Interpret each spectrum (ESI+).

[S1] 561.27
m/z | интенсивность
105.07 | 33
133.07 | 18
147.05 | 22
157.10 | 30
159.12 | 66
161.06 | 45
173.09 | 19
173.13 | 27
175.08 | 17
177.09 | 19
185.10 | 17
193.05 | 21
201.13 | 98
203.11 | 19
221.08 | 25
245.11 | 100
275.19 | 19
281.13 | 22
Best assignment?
Best ion formula, uncertain: C30H41O10+. Confidence 0.51. Eluted at 137 s.

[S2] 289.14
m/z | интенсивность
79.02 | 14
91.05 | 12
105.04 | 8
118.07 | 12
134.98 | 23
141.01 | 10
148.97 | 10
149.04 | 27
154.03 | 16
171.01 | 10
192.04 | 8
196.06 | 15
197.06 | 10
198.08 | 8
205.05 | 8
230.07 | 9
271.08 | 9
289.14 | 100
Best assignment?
Best ion formula, uncertain: C15H22NaO4+. Another ion of the same compound would help confirm this. Eluted at 148 s.

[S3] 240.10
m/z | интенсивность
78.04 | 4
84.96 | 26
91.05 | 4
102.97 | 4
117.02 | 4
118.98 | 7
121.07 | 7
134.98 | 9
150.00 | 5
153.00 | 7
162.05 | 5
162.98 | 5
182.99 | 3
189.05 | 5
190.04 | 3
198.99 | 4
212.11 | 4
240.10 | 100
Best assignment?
Composition C13H15NNaO2+; not identified further. Another ion of the same compound would help confirm this. Eluted at 155 s.

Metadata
Acquired on: Maxis II HD Bruker q-TOF
Preparation in this study: Pooled natural product standards from 96-well plates; single LC method for both polarities; Maxis II HD Bruker q-TOF, positive ESI, data-dependent MS/MS.
Run type: standard
Study: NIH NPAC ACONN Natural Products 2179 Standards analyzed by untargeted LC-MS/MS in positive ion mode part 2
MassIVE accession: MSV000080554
